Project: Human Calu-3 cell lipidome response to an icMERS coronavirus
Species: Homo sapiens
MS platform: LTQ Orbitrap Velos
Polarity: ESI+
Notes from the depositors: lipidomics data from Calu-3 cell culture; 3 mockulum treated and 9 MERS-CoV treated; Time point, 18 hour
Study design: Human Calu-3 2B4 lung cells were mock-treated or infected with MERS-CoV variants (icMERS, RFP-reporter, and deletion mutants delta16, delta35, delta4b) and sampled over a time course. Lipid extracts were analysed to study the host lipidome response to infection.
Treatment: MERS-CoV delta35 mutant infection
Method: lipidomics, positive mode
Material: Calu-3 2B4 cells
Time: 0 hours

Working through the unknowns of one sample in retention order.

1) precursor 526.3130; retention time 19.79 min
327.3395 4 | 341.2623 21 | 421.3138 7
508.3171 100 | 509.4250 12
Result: Best ion formula, uncertain: C24H49NO9P+. A better scan would help confirm this. Much of the strong signal is not assigned to this ion.

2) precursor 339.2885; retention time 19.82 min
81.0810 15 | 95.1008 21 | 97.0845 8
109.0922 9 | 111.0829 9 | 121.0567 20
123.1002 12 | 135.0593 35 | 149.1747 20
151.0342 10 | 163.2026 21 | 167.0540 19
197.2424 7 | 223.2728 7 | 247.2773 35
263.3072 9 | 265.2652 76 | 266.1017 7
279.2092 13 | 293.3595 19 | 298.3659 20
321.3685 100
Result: Ion formula C21H39O3+; adduct and structure open. A better scan would help confirm this.

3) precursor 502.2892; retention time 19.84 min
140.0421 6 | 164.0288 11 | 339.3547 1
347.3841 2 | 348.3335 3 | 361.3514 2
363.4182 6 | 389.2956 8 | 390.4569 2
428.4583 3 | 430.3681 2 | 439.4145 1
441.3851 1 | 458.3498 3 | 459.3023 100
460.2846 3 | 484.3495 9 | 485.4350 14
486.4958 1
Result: Ion formula C23H46NNaO7P+; adduct and structure open. A better scan would help confirm this. Much of the strong signal is not assigned to this ion.

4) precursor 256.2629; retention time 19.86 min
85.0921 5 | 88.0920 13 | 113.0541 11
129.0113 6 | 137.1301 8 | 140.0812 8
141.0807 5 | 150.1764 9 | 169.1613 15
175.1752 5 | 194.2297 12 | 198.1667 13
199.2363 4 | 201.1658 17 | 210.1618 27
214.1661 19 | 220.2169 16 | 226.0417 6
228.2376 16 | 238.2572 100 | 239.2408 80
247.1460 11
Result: Best ion formula, uncertain: C16H34NO+.

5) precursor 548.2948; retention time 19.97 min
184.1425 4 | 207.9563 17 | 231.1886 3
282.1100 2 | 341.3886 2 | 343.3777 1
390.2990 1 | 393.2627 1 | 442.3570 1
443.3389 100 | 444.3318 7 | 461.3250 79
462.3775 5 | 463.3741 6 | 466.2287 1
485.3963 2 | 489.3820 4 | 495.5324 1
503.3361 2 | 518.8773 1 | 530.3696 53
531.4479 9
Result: Ion formula C24H48NNaO9P+; adduct and structure open. A better scan would help confirm this. Much of the strong signal is not assigned to this ion.

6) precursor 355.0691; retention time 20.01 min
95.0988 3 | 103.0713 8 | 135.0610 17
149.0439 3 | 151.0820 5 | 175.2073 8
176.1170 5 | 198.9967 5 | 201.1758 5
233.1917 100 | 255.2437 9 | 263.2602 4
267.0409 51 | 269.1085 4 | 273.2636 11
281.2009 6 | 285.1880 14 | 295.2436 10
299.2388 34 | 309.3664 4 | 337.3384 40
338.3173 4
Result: Likely siloxane background ion. A better scan would help confirm this. Estimated probability 0.93.

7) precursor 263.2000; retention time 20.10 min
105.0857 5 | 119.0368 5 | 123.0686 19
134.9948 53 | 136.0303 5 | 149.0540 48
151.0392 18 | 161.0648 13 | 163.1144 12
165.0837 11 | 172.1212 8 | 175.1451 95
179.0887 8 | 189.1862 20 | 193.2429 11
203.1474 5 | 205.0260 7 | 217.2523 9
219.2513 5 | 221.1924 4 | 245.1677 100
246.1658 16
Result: Ion formula C17H27O2+; adduct and structure open. A better scan would help confirm this. Much of the strong signal is not assigned to this ion.

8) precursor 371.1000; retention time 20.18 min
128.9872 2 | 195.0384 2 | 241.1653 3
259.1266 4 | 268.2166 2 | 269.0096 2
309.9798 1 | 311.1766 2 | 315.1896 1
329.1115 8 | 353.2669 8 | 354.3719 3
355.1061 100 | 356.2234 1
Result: Likely siloxane background ion. A better scan would help confirm this. Estimated probability 0.93.

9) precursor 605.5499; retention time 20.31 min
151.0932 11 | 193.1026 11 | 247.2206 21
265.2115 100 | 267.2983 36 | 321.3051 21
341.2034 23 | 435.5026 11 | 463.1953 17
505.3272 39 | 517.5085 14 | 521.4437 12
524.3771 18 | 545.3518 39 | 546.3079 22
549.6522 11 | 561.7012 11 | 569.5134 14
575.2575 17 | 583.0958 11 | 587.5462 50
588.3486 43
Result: Ion formula C39H73O4+; adduct and structure open. A better scan would help confirm this.

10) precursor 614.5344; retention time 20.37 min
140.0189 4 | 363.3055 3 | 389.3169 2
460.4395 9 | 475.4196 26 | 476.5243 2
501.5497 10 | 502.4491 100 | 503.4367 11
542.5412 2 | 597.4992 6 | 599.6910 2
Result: Likely inorganic or metal-containing ion. A better scan would help confirm this. Estimated probability 0.78.

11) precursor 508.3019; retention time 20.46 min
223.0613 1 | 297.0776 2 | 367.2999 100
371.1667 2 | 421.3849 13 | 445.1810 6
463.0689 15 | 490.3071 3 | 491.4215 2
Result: Likely formula C24H46NO8P ([M+H]+, ion C24H47NO8P+). Likely class: Glycerophospholipids. A better scan would help confirm this. Estimated probability 0.93.
Ranked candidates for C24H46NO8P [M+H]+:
  6% CCCCCCCCC=CCCCCCCCC(=O)OCC(COP(=O)(O)OCCN)OC=O (in silico)
  4% CCCCCCCCC=CCCCCCCCC(=O)OC(COC=O)COP(=O)(O)OCCN (in silico)
  90% none of these

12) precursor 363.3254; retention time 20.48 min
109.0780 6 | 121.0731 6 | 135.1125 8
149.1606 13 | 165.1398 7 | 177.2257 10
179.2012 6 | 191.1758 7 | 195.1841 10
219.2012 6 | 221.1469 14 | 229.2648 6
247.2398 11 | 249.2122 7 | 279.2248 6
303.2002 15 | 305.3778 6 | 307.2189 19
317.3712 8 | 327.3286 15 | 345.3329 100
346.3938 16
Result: Best ion formula, uncertain: C24H43O2+. A better scan would help confirm this.

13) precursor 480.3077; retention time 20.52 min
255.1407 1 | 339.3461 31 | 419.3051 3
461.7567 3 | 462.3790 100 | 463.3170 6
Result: Ion formula C23H47NO7P+; adduct and structure open. A better scan would help confirm this. Much of the strong signal is not assigned to this ion.

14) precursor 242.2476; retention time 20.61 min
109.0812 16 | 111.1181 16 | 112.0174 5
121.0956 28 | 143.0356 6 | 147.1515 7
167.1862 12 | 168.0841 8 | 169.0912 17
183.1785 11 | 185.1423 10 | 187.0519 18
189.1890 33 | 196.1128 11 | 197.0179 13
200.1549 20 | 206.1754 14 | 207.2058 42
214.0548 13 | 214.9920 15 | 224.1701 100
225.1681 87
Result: Best ion formula, uncertain: C15H32NO+. A better scan would help confirm this.

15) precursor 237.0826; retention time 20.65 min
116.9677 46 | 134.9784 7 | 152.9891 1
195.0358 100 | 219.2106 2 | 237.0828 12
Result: Probably not a sample metabolite as such: calcium adduct ion, CaC8H21O3S+. Estimated probability 0.93.

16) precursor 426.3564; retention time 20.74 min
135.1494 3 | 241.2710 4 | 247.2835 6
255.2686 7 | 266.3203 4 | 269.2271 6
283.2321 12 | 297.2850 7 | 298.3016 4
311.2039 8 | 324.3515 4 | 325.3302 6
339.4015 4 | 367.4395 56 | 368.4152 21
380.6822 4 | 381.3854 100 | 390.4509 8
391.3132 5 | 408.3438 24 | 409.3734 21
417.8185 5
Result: Best ion formula, uncertain: C25H48NO4+.

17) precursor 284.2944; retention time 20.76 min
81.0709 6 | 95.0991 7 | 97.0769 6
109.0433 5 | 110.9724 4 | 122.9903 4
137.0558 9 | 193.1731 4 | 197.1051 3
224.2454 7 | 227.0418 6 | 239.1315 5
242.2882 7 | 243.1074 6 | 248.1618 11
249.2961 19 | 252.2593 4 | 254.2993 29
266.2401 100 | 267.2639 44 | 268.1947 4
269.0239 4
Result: Best ion formula, uncertain: C18H38NO+.

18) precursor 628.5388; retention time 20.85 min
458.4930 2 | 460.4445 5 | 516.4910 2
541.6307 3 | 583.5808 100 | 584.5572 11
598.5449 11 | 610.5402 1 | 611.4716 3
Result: Likely inorganic or metal-containing ion. Estimated probability 0.65.

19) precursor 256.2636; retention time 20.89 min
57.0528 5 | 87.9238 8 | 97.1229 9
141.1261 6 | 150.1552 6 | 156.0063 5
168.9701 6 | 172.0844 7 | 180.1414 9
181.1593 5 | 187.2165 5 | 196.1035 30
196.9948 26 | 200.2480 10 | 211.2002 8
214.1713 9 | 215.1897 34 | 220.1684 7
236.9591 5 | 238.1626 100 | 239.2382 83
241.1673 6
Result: Best ion formula, uncertain: C16H34NO+. A better scan would help confirm this.

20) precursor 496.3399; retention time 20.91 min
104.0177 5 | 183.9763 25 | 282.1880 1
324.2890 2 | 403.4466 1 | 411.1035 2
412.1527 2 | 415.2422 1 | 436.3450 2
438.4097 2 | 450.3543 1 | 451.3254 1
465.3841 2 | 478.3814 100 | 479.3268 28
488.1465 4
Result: Best ion formula, uncertain: C24H51NO7P+. A better scan would help confirm this. Much of the strong signal is not assigned to this ion.

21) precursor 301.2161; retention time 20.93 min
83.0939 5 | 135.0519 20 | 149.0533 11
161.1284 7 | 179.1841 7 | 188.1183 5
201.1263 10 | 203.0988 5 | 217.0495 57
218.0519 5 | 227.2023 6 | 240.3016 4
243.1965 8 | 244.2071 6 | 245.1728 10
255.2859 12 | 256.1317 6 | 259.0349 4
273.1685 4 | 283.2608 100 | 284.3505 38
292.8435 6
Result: Best ion formula, uncertain: C20H29O2+. A better scan would help confirm this.

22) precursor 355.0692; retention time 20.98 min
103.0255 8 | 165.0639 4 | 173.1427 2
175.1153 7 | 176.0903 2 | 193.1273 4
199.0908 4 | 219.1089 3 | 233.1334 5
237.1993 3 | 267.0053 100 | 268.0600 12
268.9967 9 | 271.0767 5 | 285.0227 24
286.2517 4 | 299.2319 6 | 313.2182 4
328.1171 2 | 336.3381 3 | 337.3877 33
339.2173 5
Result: Likely siloxane background ion. A better scan would help confirm this. Estimated probability 0.93.
